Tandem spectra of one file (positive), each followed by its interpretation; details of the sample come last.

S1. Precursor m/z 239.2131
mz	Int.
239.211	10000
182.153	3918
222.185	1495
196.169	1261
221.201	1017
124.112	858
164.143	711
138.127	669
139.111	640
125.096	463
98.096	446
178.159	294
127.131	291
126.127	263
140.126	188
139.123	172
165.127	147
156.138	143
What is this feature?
Likely formula C14H26N2O ([M+H]+, ion C14H27N2O+). It comes off at 1649 s.
Assigned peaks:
98.096 C6H12N+
124.112 C8H14N+
125.096 C8H13O+
126.127 C8H16N+
138.127 C9H16N+
139.111 C9H15O+
139.123 C8H15N2+
164.143 C11H18N+
178.159 C12H20N+
182.153 C11H20NO+
196.169 C12H22NO+
221.201 C14H25N2+
222.185 C14H24NO+
239.211 C14H27N2O+ precursor

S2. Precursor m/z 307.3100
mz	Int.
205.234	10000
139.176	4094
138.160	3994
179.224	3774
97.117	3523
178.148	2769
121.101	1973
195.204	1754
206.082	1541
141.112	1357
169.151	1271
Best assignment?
Tentative composition C20H39N2+. A better scan would help confirm this. Much of the strong signal is not assigned to this ion. It comes off at 1666 s.

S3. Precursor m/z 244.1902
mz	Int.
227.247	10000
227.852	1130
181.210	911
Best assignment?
Tentative composition C13H26NO3+. Much of the strong signal is not assigned to this ion. It comes off at 1753 s.

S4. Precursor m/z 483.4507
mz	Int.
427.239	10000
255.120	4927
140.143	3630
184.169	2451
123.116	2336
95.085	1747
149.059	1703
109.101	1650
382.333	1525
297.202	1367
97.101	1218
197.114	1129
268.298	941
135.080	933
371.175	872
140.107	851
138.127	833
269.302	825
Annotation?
By mass alone: 140.143 C9H18N+, 138.127 C9H16N+, 123.116 C9H15+, 109.101 C8H13+, 97.101 C7H13+, 95.085 C7H11+. It comes off at 1794 s.

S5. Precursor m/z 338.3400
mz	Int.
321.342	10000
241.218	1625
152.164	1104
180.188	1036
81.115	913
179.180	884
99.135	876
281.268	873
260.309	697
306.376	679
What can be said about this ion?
Tentative composition C22H44NO+. Much of the strong signal is not assigned to this ion. It comes off at 1799 s.

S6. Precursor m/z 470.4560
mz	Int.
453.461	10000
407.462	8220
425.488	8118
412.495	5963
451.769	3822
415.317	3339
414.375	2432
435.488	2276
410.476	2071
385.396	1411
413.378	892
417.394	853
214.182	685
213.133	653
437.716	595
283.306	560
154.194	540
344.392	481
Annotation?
Tentative composition C29H60NO3+. It comes off at 1800 s.

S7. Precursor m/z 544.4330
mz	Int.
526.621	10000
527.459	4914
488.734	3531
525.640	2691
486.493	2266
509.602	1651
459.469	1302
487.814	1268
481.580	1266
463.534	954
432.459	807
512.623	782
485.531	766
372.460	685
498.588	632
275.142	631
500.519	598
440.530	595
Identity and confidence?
Tentative composition C34H58NO4+. A better scan would help confirm this. It comes off at 1850 s.

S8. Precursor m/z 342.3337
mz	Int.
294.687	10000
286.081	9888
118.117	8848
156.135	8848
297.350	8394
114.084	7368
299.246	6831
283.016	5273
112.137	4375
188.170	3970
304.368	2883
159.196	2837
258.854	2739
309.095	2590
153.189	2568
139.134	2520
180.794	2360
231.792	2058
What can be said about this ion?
Tentative composition C21H44NO2+. A better scan would help confirm this. Much of the strong signal is not assigned to this ion. It comes off at 1917 s.

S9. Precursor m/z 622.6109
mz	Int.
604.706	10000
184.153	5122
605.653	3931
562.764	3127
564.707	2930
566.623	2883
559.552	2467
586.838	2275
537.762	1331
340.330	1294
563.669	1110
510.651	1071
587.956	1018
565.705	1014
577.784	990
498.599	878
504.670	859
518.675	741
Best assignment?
Tentative composition C40H80NO3+. Much of the strong signal is not assigned to this ion. It comes off at 1932 s.

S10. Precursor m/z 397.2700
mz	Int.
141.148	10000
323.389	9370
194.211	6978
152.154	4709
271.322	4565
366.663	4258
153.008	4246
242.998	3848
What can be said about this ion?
Tentative composition C21H42KO4+. Much of the strong signal is not assigned to this ion. It comes off at 1946 s.

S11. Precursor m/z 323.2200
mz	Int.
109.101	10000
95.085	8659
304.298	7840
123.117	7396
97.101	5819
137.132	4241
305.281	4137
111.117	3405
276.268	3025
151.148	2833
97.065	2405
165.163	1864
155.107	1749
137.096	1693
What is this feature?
By mass alone: 165.163 C12H21+, 151.148 C11H19+, 137.132 C10H17+, 123.117 C9H15+, 111.117 C8H15+, 109.101 C8H13+, 97.101 C7H13+, 95.085 C7H11+. It comes off at 1955 s.

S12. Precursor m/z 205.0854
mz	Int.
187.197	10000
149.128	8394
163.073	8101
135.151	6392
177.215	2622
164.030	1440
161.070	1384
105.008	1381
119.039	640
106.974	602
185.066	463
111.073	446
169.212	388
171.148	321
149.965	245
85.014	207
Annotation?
Tentative composition C12H13O3+. A better scan would help confirm this. Much of the strong signal is not assigned to this ion. It comes off at 1959 s.

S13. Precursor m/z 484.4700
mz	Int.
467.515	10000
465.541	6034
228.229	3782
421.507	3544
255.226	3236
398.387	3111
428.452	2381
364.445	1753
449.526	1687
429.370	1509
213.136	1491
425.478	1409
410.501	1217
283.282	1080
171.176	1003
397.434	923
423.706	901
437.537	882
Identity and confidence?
Tentative composition C30H62NO3+. A better scan would help confirm this. It comes off at 1973 s.

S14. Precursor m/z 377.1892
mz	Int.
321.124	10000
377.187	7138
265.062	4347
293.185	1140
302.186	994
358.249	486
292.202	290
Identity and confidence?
Tentative composition C21H30O4P+. It comes off at 1994 s.
Assigned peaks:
265.062 C13H14O4P+
321.124 C17H22O4P+
377.187 C21H30O4P+ precursor
Possible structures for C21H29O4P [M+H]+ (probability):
0.10 bis(4-tert-butylphenyl) methyl phosphate, COP(=O)(Oc1ccc(C(C)(C)C)cc1)Oc1ccc(C(C)(C)C)cc1
0.04 bis(2-tert-butylphenyl) methyl phosphate, COP(=O)(Oc1ccccc1C(C)(C)C)Oc1ccccc1C(C)(C)C
0.86 none of these

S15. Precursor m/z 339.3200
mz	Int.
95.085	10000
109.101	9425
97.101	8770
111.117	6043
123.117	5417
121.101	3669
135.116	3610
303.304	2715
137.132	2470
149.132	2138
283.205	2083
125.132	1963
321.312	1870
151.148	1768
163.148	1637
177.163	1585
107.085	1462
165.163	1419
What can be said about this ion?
By mass alone: 137.132 C10H17+, 135.116 C10H15+, 125.132 C9H17+, 123.117 C9H15+, 121.101 C9H13+, 111.117 C8H15+, 109.101 C8H13+, 107.085 C8H11+, 97.101 C7H13+, 95.085 C7H11+. It comes off at 2012 s.

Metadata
Sample origin: Homo sapiens
Instrument: LTQ Orbitrap Velos
Study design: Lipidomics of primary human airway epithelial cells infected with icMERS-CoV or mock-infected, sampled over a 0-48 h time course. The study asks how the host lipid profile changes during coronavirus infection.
Sample: material: primary human airway epithelial cells; treatment: icMERS-CoV infection; method: lipidomics LC-MS/MS positive mode, HSS T3 column, LTQ Orbitrap Velos; time: 24 h
Dataset: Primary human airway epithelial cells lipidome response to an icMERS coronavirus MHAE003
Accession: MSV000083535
